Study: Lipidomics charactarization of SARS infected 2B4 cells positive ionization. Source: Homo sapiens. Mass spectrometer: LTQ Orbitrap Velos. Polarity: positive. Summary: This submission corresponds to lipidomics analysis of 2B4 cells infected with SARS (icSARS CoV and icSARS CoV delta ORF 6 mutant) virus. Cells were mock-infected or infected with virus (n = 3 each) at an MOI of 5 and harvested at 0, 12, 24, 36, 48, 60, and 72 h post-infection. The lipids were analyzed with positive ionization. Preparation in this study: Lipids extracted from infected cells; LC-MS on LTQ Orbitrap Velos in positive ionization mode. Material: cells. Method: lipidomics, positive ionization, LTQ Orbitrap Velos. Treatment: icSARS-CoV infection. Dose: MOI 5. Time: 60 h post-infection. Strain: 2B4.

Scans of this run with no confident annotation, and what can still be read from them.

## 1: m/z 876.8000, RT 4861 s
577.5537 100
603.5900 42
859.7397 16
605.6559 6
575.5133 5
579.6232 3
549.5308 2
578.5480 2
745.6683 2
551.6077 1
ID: Ion formula probably C55H106NO6+.
Assigned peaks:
577.5537 C38H73O3+
605.6559 C42H85O+

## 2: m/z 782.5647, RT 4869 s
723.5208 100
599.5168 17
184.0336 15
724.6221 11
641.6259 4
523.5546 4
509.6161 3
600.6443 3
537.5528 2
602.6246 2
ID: Ion formula probably C44H81NO8P+. A better scan would help confirm this.
Assigned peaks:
723.5208 C41H74NO7P+•

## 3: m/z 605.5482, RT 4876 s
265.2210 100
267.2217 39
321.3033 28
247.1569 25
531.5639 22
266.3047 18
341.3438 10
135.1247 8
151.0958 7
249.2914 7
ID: The ion is C39H73O4+. A better scan would help confirm this. Much of the strong signal is not assigned to this ion.

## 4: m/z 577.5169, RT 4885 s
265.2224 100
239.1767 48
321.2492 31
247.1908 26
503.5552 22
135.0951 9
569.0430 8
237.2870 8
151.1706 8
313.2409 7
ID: Ion formula probably C37H69O4+.

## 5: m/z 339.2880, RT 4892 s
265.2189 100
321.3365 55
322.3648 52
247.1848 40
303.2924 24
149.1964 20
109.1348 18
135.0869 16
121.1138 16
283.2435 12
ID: The ion is C21H39O3+. A better scan would help confirm this. Much of the strong signal is not assigned to this ion.

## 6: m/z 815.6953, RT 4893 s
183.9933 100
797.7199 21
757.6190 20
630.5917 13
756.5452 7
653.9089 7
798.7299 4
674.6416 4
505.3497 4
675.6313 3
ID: Ion formula probably C47H96N2O6P+.

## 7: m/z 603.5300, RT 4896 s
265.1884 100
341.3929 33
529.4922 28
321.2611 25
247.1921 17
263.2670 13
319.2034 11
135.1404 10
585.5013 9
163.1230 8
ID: The ion is C39H71O4+. A better scan would help confirm this. Much of the strong signal is not assigned to this ion.

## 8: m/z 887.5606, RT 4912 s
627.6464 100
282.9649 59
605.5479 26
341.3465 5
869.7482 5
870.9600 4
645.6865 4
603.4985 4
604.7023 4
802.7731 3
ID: Ion formula probably C47H84O13P+. A better scan would help confirm this.

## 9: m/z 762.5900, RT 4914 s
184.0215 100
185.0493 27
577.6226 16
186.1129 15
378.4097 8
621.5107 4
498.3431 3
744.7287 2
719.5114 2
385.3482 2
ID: Ion formula probably C44H81N3O5P+. Another ion of the same compound would help confirm this. Much of the strong signal is not assigned to this ion.

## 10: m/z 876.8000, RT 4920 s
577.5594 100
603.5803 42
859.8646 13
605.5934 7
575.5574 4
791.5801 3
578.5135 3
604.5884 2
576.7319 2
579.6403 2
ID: The ion is C55H106NO6+. A better scan would help confirm this.

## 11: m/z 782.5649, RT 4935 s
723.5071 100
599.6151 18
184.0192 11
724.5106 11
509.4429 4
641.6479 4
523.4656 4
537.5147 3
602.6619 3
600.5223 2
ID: Ion formula probably C44H81NO8P+. Much of the strong signal is not assigned to this ion.

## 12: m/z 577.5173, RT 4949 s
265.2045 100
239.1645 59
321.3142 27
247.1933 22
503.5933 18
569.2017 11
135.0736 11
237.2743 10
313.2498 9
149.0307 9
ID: The ion is C37H69O4+. A better scan would help confirm this.

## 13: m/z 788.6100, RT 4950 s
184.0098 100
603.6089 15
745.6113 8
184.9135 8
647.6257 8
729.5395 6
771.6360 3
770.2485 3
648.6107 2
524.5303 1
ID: Ion formula probably C44H87NO8P+. A better scan would help confirm this.

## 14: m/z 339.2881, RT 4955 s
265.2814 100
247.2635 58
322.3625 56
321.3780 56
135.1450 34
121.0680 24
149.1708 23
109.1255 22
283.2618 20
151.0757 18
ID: The ion is C21H39O3+. A better scan would help confirm this. Much of the strong signal is not assigned to this ion.

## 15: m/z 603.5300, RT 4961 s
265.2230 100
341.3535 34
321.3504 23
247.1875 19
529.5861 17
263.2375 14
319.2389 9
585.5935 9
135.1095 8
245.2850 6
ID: Ion formula probably C39H71O4+. A better scan would help confirm this. Much of the strong signal is not assigned to this ion.

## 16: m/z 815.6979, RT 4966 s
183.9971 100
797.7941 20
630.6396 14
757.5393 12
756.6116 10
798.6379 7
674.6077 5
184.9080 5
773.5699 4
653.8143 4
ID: Ion formula probably C47H96N2O6P+. A better scan would help confirm this. Much of the strong signal is not assigned to this ion.

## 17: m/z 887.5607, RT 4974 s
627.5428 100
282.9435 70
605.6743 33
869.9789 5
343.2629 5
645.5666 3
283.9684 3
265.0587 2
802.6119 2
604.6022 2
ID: C47H84O13P+; most likely C47H83O13P as [M+H]+. No structure assigned.

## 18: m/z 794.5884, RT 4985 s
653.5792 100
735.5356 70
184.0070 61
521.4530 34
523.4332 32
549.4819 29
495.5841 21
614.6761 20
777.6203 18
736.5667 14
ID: Ion formula probably C42H85NO10P+.

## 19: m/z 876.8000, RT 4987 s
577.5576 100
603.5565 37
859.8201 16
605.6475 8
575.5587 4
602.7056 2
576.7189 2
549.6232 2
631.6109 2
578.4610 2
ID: Ion formula probably C55H106NO6+. A better scan would help confirm this.

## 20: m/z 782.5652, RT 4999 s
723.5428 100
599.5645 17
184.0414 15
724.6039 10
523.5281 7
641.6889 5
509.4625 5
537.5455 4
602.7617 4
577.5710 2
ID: Ion formula probably C44H81NO8P+. A better scan would help confirm this. Much of the strong signal is not assigned to this ion.

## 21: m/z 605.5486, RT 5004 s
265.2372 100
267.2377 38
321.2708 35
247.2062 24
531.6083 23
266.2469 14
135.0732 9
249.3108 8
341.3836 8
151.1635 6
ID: The ion is C39H73O4+. A better scan would help confirm this.

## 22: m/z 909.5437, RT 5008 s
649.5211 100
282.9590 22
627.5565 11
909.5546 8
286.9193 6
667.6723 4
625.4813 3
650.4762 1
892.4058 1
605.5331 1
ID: Tentatively the lipid PI 38:4 (C47H83O13P, [M+Na]+). Another ion of the same compound would help confirm this.

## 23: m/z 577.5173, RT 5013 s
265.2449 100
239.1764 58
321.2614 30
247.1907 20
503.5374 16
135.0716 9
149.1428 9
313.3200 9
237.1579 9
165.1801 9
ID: The ion is C37H69O4+. A better scan would help confirm this.

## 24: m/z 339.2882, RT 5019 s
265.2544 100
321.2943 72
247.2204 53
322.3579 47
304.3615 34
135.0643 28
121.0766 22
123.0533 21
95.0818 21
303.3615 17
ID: The ion is C21H39O3+. A better scan would help confirm this. Much of the strong signal is not assigned to this ion.

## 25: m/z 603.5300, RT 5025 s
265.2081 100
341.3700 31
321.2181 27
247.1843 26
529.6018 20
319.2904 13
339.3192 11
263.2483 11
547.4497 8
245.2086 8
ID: Ion formula probably C39H71O4+. A better scan would help confirm this. Much of the strong signal is not assigned to this ion.

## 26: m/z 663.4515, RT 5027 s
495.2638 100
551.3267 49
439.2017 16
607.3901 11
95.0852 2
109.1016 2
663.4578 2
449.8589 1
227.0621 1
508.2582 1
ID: Likely Tris(2,4-di-tert-butylphenyl)phosphate, CC(C)(C)c1ccc(OP(=O)(Oc2ccc(C(C)(C)C)cc2C(C)(C)C)Oc2ccc(C(C)(C)C)cc2C(C)(C)C)c(C(C)(C)C)c1 or a close isomer (C42H63O4P, [M+H]+). Likely class: Organic phosphoric acids and derivatives.
Assigned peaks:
439.2017 C26H32O4P+
495.2638 C30H40O4P+
551.3267 C34H48O4P+
607.3901 C38H56O4P+ (C4H8 lost)
663.4578 precursor
Ranked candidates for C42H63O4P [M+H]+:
Tris(2,4-di-tert-butylphenyl)phosphate, CC(C)(C)c1ccc(OP(=O)(Oc2ccc(C(C)(C)C)cc2C(C)(C)C)Oc2ccc(C(C)(C)C)cc2C(C)(C)C)c(C(C)(C)C)c1 (0.43)
tris(3,5-ditert-butylphenyl) phosphate, CC(C)(C)c1cc(OP(=O)(Oc2cc(C(C)(C)C)cc(C(C)(C)C)c2)Oc2cc(C(C)(C)C)cc(C(C)(C)C)c2)cc(C(C)(C)C)c1 (0.04)
something else (0.53)

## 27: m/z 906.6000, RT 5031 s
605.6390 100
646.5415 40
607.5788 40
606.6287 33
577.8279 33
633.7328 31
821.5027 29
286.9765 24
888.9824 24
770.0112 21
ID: Ion formula probably C47H89NO13P+. Another ion of the same compound would help confirm this.

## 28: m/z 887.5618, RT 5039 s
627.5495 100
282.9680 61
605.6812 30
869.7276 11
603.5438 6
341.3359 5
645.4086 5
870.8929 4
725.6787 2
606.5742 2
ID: Ion formula probably C52H80NaO10+.
Assigned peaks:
603.5438 C41H72NaO+
645.4086 C39H58NaO6+

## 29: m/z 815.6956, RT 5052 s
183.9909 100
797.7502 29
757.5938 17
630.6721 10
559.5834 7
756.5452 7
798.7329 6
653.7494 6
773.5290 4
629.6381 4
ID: Ion formula probably C47H96N2O6P+.
Assigned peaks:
183.9909 C7H5O4P+•

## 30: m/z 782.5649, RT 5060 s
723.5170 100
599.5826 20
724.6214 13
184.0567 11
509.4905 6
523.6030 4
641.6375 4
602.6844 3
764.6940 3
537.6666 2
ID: Tentatively the lipid PC 36:4 (C44H80NO8P, [M+H]+).
Assigned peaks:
509.4905 C33H65O3+
723.5170 C41H74NO7P+•

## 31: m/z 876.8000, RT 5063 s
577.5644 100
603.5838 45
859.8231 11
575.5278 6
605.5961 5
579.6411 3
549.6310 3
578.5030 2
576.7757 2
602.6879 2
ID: Ion formula probably C55H106NO6+. A better scan would help confirm this.

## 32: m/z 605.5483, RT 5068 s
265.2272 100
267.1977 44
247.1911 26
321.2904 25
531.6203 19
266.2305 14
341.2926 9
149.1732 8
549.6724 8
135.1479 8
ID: The ion is C39H73O4+. A better scan would help confirm this.

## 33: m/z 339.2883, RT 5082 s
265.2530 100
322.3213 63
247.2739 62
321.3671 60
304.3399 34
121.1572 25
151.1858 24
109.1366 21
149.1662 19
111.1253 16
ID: Ion formula probably C21H39O3+. Much of the strong signal is not assigned to this ion.

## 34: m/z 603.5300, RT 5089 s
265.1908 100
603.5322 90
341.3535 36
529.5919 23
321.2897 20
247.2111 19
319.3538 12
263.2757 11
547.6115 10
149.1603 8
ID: The ion is C39H71O4+. A better scan would help confirm this. Much of the strong signal is not assigned to this ion.
